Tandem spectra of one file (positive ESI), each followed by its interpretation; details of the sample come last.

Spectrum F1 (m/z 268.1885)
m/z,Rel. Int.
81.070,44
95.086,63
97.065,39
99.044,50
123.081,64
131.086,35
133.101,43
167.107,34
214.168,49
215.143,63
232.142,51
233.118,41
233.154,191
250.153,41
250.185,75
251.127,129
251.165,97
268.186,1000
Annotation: No confident formula. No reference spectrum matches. Elutes at 468 s.

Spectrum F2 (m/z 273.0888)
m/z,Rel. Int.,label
81.070,102,C6H9+ loss of C6H9O5P
90.977,78,
95.049,101,C6H7O+ loss of C6H11O4P
95.086,119,C7H11+ loss of C5H7O5P
99.044,81,C5H7O2+ loss of C7H11O3P
99.081,174,C6H11O+ loss of C6H7O4P
121.101,130,C9H13+ loss of C3H5O5P
123.081,122,C8H11O+ loss of C4H7O4P
135.117,238,C10H15+ loss of C2H3O5P
159.117,109,
161.096,89,C11H13O+ loss of CH5O4P
175.016,730,C6H8O4P+ loss of C6H10O
181.122,75,C11H17O2+ loss of CHO3P
187.016,545,C7H8O4P+ loss of C5H10O
215.047,1000,C9H12O4P+ loss of C3H6O
219.174,82,
237.185,305,
255.196,73,
Annotation: Tentative composition C12H18O5P+. A better scan would help confirm this. (p = 0.76). Elutes at 469 s.

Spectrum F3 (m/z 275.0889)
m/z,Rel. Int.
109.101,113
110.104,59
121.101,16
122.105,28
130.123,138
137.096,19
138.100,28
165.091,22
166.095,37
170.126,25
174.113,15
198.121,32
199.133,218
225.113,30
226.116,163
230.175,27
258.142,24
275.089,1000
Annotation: Composition C13H16NaO5+; not identified further. Another ion of the same compound would help confirm this. Elutes at 482 s.

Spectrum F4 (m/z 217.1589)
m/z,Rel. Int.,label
80.948,299,
83.049,210,C5H7O+ loss of C10H14
101.060,170,
105.070,181,C8H9+ loss of C7H12O
111.044,559,
119.085,170,C9H11+ loss of C6H10O
129.055,263,
131.086,208,C10H11+ loss of C5H10O
143.086,249,C11H11+ loss of C4H10O
155.070,1000,
157.101,507,C12H13+ loss of C3H8O
159.117,949,C12H15+ loss of C3H6O
161.097,153,C11H13O+ loss of C4H8
171.117,199,C13H15+ loss of C2H6O
173.081,982,
173.133,411,C13H17+ loss of C2H4O
199.148,617,C15H19+ loss of H2O
217.159,761,precursor
Annotation: Composition C15H21O+; not identified further. (p = 0.99). Elutes at 467 s.

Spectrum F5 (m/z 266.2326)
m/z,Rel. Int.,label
75.044,14,
75.100,28,
97.101,74,C7H13+ loss of C6H19NO4
99.080,45,C6H11O+ loss of C7H21NO3
101.096,77,C6H13O+ loss of C7H19NO3
115.076,29,
115.112,796,C7H15O+ loss of C6H17NO3
117.091,1000,C6H13O2+ loss of C7H19NO2
133.122,84,C7H17O2+ loss of C6H15NO2
135.102,49,C6H15O3+ loss of C7H17NO
173.154,252,C10H21O2+ loss of C3H11NO2
175.133,103,
193.141,11,
231.139,11,
249.206,951,C13H29O4+ loss of NH3
Annotation: [M+NH4]+ of C13H28O4; best candidate, uncertain: Tri(propylene glycol) butyl ether, CCCCOCC(C)OCC(C)OCC(C)O. Class: Organooxygen compounds. (p = 0.69). Elutes at 487 s.
Candidates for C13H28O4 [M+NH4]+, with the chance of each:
- Tri(propylene glycol) butyl ether, CCCCOCC(C)OCC(C)OCC(C)O 69%
- 3-[3-(3-butoxypropoxy)propoxy]propan-1-ol, CCCCOCCCOCCCOCCCO 8%
- something else 23%

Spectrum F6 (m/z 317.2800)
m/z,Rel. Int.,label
81.070,19,
95.085,11,
109.101,63,C8H13+
119.086,14,
121.101,14,
126.091,24,
137.096,12,
149.096,49,C10H13O+ loss of C7H24N2O2
155.107,121,C9H15O2+ loss of C8H22N2O
156.139,12,
172.133,1000,C9H18NO2+ loss of C8H19NO
173.117,177,C9H17O3+ loss of C8H20N2
174.149,17,
199.180,14,
294.102,16,
299.166,15,
Annotation: Tentative composition C17H37N2O3+. Another ion of the same compound would help confirm this. (p = 0.80). Elutes at 488 s.

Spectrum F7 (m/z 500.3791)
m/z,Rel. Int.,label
115.075,192,C6H11O2+
117.091,1000,C6H13O2+
128.951,94,
160.977,120,
170.998,144,
172.005,76,
175.133,458,C9H19O3+
189.008,99,
192.138,169,C12H18NO+
233.176,115,C12H25O4+
235.065,94,
248.037,156,
262.017,99,
263.061,297,
264.031,95,
265.077,96,
291.056,171,
309.066,982,
Annotation: Likely PPG (8), CC(O)COC(C)COC(C)COC(C)COC(C)COC(C)COC(C)COC(C)CO or a close isomer (C24H50O9, [M+NH4]+). Class: Organooxygen compounds. (p = 0.81). Elutes at 477 s.
Candidates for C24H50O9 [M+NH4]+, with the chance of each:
- PPG (8), CC(O)COC(C)COC(C)COC(C)COC(C)COC(C)COC(C)COC(C)CO 39%
- something else 61%

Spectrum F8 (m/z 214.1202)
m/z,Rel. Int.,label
93.057,51,C6H7N+•
93.070,40,C7H9+ loss of C5H8NNaO
95.086,43,C7H11+ loss of C5H6NNaO
97.028,32,
100.112,38,C6H14N+ loss of C6H3NaO
105.070,42,C8H9+ loss of C4H8NNaO
107.086,42,C8H11+ loss of C4H6NNaO
109.101,86,C8H13+ loss of C4H4NNaO
119.086,39,C9H11+ loss of C3H6NNaO
121.101,99,C9H13+ loss of C3H4NNaO
126.100,36,
144.081,53,C10H10N+ loss of C2H7NaO
154.094,52,
161.133,133,C12H17+ loss of NNaO
179.143,46,
186.092,51,
197.153,33,
214.121,1000,precursor
Annotation: Tentative composition C12H17NNaO+. A better scan would help confirm this. (p = 0.79). Elutes at 483 s.

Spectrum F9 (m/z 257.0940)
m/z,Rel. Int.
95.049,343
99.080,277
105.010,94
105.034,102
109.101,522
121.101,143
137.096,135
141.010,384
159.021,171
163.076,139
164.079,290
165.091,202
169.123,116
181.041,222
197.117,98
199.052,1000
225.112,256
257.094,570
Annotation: Formula candidates: C12H18O4P+, score 0.65; C14H18KO2+, score 0.09. The first would be C12H17O4P as [M+H]+. Under C12H18O4P+: main product ions: 199.052 C9H12O3P+, 159.021 C6H8O3P+, 137.096 C9H13O+, 121.101 C9H13+, 109.101 C8H13+, 105.034 C7H5O+, 99.080 C6H11O+, 95.049 C6H7O+. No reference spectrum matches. Elutes at 470 s.

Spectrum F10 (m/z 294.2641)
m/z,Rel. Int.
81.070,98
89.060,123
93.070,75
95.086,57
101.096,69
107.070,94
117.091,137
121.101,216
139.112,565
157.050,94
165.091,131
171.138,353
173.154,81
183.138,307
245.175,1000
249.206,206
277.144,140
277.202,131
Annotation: Composition C15H36NO4+; not identified further. A better scan would help confirm this. Much of the strong signal is not assigned to this ion. Elutes at 484 s.

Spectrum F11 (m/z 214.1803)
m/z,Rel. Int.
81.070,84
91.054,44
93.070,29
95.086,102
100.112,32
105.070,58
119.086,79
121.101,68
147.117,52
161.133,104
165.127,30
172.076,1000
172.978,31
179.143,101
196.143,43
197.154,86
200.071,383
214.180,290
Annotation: Composition C12H24NO2+; not identified further. Elutes at 468 s.

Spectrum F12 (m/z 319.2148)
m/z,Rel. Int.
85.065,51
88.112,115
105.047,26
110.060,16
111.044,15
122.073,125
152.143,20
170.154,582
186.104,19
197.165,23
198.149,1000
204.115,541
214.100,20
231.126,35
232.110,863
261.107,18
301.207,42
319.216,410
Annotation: Fragments with one fitting formula: 170.154 C10H20NO+, 88.112 C5H14N+, 85.065 C5H9O+. Formula candidates: C16H32ClN2O2+, score 0.12. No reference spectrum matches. Elutes at 491 s.

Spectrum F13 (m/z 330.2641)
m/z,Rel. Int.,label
119.085,140,C9H11+
123.081,173,C8H11O+
133.101,231,C10H13+ loss of C8H23NO4
143.086,161,C11H11+ loss of C7H25NO4
147.117,175,C11H15+ loss of C7H21NO4
157.102,265,C12H13+ loss of C6H23NO4
159.117,652,C12H15+ loss of C6H21NO4
161.096,170,C11H13O+ loss of C7H23NO3
173.133,531,C13H17+ loss of C5H19NO4
175.112,149,C12H15O+ loss of C6H21NO3
199.149,453,C15H19+ loss of C3H17NO4
217.159,707,C15H21O+ loss of C3H15NO3
235.134,238,
235.169,1000,C15H23O2+ loss of C3H13NO2
253.144,242,
253.181,413,C15H25O3+ loss of C3H11NO
281.175,161,
295.154,188,
Annotation: Ion C18H36NO4+, likely [M+NH4]+ of C18H32O4; structure open. (p = 0.87). Elutes at 466 s.

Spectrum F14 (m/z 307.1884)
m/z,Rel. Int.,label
81.070,21,C6H9+
85.065,25,C5H9O+
90.977,23,
109.101,21,C8H13+ loss of C8H15NaO4
119.085,24,C9H11+ loss of C7H17NaO4
121.101,20,C9H13+ loss of C7H15NaO4
123.080,24,C8H11O+ loss of C8H17NaO3
133.101,36,C10H13+ loss of C6H15NaO4
145.065,183,C10H9O+ loss of C6H19NaO3
147.081,30,C10H11O+ loss of C6H17NaO3
147.117,20,C11H15+ loss of C5H13NaO4
187.112,25,C13H15O+ loss of C3H13NaO3
189.126,20,
271.169,26,
275.162,77,C15H24NaO3+ loss of CH4O
289.145,24,
289.179,38,
307.188,1000,precursor
Annotation: Ion C16H28NaO4+, likely [M+Na]+ of C16H28O4; structure open. Another ion of the same compound would help confirm this. (p = 0.84). Elutes at 468 s.

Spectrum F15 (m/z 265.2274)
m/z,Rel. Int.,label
81.070,20,
105.070,21,
107.085,23,
109.101,37,
119.049,231,C8H7O+ loss of C8H22N2
121.101,25,
131.086,20,
133.101,22,
145.101,32,
147.117,18,
159.117,20,
161.096,22,
187.148,48,C14H19+ loss of C2H10N2O
192.138,1000,C12H18NO+ loss of C4H11N
205.158,31,
233.154,25,
247.133,34,
247.169,23,
Annotation: Tentative composition C16H29N2O+. This spectrum alone may not be enough to confirm it. (p = 0.72). Elutes at 480 s.

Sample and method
Source given for the study: environmental samples
MS platform: Q Exactive
Run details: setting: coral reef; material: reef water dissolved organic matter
Title: Moorea2021 Diel PearlJam Recharge
